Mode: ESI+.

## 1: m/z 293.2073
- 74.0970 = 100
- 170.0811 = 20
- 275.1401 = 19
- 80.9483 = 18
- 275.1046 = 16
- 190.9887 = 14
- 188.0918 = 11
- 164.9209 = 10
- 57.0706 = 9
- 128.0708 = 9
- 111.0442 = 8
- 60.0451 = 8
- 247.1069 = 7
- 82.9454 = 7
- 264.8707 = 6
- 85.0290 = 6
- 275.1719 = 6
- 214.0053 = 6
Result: Fragments with one fitting formula: 85.0290 C4H5O2+, 74.0970 C4H12N+. Formula: undetermined. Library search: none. Elutes at 0.9 min.

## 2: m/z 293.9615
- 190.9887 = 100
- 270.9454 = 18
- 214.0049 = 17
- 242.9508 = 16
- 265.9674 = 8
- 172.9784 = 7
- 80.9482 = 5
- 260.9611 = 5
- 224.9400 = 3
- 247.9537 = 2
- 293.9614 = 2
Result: Likely inorganic or metal-containing ion. (p = 0.80). Elutes at 0.8 min.

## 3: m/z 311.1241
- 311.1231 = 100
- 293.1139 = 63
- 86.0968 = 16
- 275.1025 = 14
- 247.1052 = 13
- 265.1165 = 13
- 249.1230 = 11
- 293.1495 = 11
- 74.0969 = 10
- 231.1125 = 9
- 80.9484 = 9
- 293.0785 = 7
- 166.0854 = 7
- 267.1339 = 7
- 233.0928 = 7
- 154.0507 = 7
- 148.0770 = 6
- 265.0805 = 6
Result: Ion C14H19N2O6+, likely [M+H]+ of C14H18N2O6; structure open. Class: Carboxylic acids and derivatives. (p = 0.89). Elutes at 1.0 min.
Peak formulas, by exact mass: 74.0969 C4H12N+ | 86.0968 C5H12N+ | 148.0770 C9H10NO+ | 154.0507 C7H8NO3+ | 231.1125 C13H15N2O2+ (loss of CH4O4) | 233.0928 C12H13N2O3+ (loss of C2H6O3) | 267.1339 C13H19N2O4+ (loss of CO2) | 275.1025 C14H15N2O4+ (loss of 2 H2O) | 293.1139 C14H17N2O5+ (loss of H2O) | 311.1231 C14H19N2O6+ precursor

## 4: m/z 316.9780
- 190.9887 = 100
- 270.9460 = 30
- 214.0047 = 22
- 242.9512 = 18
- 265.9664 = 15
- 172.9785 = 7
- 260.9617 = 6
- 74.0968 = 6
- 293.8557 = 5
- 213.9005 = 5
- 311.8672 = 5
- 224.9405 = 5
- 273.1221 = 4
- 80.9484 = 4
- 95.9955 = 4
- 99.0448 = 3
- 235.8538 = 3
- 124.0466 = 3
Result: Likely inorganic or metal-containing ion. (p = 0.80). Elutes at 1.0 min.

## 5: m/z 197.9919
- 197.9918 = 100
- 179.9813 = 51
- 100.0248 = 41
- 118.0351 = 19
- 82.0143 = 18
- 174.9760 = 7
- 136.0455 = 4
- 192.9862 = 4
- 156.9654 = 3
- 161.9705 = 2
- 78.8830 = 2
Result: Precursor loses H2O to 179.9813, SO3 to 118.0351. Formula: undetermined. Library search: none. Elutes at 0.8 min.

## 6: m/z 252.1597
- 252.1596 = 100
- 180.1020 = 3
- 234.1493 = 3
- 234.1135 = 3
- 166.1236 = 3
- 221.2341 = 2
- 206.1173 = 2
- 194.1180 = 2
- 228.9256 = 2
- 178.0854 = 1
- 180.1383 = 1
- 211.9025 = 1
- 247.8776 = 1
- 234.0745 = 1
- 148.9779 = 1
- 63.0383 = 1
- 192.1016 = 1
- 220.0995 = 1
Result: Best ion formula, uncertain: C14H22NO3+. Elutes at 0.9 min.

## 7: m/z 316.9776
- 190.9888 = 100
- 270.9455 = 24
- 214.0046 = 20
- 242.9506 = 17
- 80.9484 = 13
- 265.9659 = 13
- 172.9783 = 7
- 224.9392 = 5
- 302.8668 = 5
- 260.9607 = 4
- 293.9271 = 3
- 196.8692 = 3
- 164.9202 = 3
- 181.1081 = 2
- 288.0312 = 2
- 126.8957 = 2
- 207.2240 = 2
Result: Likely inorganic or metal-containing ion. (p = 0.80). Elutes at 0.8 min.

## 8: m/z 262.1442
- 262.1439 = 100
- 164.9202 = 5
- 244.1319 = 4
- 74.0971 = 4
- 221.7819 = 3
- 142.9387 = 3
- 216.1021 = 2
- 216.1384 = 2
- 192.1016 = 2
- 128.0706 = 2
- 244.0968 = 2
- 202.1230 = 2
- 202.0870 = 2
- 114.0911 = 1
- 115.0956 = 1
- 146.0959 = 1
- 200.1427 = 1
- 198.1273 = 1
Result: Best ion formula, uncertain: C15H20NO3+. Elutes at 1.0 min.

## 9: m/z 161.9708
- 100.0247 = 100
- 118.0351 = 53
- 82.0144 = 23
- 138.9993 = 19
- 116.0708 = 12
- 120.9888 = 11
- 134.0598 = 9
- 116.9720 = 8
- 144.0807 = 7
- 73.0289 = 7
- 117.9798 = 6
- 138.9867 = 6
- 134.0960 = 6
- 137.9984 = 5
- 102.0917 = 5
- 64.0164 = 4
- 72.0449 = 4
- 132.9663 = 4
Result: Precursor loses SO3 to 82.0144. Formula: undetermined. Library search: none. Elutes at 0.9 min.

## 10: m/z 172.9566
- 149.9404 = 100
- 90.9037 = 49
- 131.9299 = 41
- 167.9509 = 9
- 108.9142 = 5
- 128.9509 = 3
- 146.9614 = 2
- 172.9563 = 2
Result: Likely inorganic or metal-containing ion. (p = 0.80). Elutes at 1.0 min.

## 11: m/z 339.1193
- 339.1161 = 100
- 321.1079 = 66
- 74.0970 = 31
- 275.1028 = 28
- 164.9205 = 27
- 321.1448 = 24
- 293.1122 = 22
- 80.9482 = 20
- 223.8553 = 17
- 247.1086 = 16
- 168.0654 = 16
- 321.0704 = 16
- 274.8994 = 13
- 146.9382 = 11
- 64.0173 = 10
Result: Best ion formula, uncertain: C15H19N2O7+. A better scan would help confirm this. Elutes at 1.0 min.

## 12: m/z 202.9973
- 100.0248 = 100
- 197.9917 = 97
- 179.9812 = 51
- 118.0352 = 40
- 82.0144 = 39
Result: Probably not a sample metabolite as such: magnesium adduct ion, MgC4H7N2O4S+. (p = 0.50). Elutes at 0.9 min.

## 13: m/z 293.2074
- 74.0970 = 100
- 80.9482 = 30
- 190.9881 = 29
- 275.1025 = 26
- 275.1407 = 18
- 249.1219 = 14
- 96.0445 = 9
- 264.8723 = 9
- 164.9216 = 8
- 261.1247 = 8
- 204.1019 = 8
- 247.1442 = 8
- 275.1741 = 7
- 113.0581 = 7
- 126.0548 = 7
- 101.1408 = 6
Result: Fragments with one fitting formula: 74.0970 C4H12N+. Formula: undetermined. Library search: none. Elutes at 1.0 min.

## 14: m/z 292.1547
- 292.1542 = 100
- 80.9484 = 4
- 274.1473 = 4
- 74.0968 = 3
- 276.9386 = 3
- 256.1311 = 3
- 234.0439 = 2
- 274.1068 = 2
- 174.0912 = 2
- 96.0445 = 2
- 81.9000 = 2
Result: Composition C16H22NO4+; not identified further. A better scan would help confirm this. Elutes at 1.0 min.

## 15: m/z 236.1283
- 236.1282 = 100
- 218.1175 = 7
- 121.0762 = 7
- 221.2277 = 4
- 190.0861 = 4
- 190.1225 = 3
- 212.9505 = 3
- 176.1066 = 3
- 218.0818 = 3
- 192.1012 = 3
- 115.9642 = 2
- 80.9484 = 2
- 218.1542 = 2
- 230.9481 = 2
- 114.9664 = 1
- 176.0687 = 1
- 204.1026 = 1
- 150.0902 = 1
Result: Composition C13H18NO3+; not identified further. A better scan would help confirm this. Elutes at 1.0 min.

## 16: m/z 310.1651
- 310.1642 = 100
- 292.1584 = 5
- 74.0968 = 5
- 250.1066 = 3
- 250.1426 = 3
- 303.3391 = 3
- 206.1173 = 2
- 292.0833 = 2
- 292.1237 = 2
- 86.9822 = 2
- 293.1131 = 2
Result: Best ion formula, uncertain: C16H24NO5+. A better scan would help confirm this. Elutes at 0.9 min.

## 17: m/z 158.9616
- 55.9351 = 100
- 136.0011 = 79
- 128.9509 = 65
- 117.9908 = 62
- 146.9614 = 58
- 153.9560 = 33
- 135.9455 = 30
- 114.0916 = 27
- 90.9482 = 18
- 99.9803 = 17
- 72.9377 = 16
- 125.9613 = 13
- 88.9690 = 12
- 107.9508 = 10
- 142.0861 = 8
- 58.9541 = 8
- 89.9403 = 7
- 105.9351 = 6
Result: Likely inorganic or metal-containing ion. (p = 0.80). Elutes at 1.0 min.

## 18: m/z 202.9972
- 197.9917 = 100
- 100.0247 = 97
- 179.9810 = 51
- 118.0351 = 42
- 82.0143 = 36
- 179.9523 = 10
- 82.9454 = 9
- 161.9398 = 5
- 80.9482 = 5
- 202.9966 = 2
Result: Probably not a sample metabolite as such: magnesium adduct ion, MgC4H7N2O4S+. (p = 0.50). Elutes at 0.7 min.

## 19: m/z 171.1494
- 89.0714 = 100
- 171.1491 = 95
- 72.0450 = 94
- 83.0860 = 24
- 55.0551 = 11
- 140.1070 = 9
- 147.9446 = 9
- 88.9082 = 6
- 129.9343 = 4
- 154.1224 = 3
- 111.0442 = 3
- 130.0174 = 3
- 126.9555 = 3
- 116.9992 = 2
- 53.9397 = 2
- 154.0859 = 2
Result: Ion C9H19N2O+, likely [M+H]+ of C9H18N2O; structure open. (p = 0.88). Elutes at 0.9 min.
Ranked candidates for C9H18N2O [M+H]+: 3-Cyclohexyl-1,1-dimethylurea, CN(C)C(=O)NC1CCCCC1 14% | other 86%
Peak formulas, by exact mass: 55.0551 C4H7+ | 72.0450 C3H6NO+ (loss of C6H13N) | 83.0860 C6H11+ (loss of C3H8N2O) | 89.0714 C3H9N2O+ (loss of C6H10) | 140.1070 C8H14NO+ (loss of CH5N) | 171.1491 C9H19N2O+ precursor

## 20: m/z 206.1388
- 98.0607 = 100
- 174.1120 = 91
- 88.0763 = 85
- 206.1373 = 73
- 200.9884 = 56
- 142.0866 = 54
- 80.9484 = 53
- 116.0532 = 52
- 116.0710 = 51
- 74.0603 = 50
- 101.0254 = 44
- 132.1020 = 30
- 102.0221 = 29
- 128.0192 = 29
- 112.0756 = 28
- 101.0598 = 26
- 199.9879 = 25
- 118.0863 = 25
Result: Ion C9H20NO4+, likely [M+H]+ of C9H19NO4; structure open. A better scan would help confirm this. (p = 0.74). Elutes at 0.7 min.
Ranked candidates for C9H19NO4 [M+H]+: 4-(dimethylamino)-2-methoxy-6-methyloxane-3,5-diol, COC1OC(C)C(O)C(N(C)C)C1O 34% | 5-(dimethylamino)-2-methoxy-6-methyloxane-3,4-diol, COC1OC(C)C(N(C)C)C(O)C1O 5% | other 61%
Peak formulas, by exact mass: 74.0603 C3H8NO+ | 88.0763 C4H10NO+ | 98.0607 C5H8NO+ | 101.0598 C5H9O2+ | 112.0756 C6H10NO+ (loss of C3H10O3) | 116.0710 C5H10NO2+ (loss of C4H10O2) | 118.0863 C5H12NO2+ (loss of C4H8O2) | 132.1020 C6H14NO2+ (loss of C3H6O2) | 142.0866 C7H12NO2+ (loss of C2H8O2) | 174.1120 C8H16NO3+ (loss of CH4O) | 206.1373 C9H20NO4+ precursor

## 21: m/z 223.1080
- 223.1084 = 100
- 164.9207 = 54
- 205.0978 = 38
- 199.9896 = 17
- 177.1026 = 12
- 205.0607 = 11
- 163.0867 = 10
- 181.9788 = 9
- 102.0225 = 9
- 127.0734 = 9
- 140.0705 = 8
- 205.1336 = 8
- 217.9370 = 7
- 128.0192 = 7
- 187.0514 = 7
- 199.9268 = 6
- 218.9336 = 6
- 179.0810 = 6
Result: Best ion formula, uncertain: C11H15N2O3+. Elutes at 1.0 min.

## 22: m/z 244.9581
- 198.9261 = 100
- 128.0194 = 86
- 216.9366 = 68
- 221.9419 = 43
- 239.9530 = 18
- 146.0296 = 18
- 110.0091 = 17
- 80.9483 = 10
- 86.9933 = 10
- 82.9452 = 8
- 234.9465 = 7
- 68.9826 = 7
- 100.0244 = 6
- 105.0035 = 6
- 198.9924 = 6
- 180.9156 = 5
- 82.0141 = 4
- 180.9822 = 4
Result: Likely inorganic or metal-containing ion. (p = 0.80). Elutes at 0.7 min.

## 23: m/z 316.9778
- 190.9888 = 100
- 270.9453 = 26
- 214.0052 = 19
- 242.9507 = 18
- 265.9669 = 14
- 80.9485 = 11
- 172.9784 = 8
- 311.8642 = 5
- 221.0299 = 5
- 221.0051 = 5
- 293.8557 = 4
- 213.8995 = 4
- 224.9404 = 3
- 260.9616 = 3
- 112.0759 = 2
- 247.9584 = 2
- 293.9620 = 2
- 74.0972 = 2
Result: Likely inorganic or metal-containing ion. (p = 0.80). Elutes at 0.9 min.

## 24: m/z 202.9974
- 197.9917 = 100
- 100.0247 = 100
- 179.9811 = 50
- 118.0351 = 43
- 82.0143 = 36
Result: Probably not a sample metabolite as such: magnesium adduct ion, MgC4H7N2O4S+. (p = 0.50). Elutes at 1.0 min.

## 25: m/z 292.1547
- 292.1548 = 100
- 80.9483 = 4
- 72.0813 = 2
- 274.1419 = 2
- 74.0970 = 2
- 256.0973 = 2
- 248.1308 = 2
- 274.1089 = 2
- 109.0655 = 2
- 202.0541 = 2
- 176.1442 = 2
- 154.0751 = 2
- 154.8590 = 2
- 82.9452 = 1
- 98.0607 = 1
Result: Composition C16H22NO4+; not identified further. A better scan would help confirm this. Elutes at 1.0 min.

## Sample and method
Source given for the study: environmental samples
Mass spectrometer: Q Exactive
Method: LC-MS/MS positive mode, Q Exactive
Setting: shipboard incubation experiment
Material: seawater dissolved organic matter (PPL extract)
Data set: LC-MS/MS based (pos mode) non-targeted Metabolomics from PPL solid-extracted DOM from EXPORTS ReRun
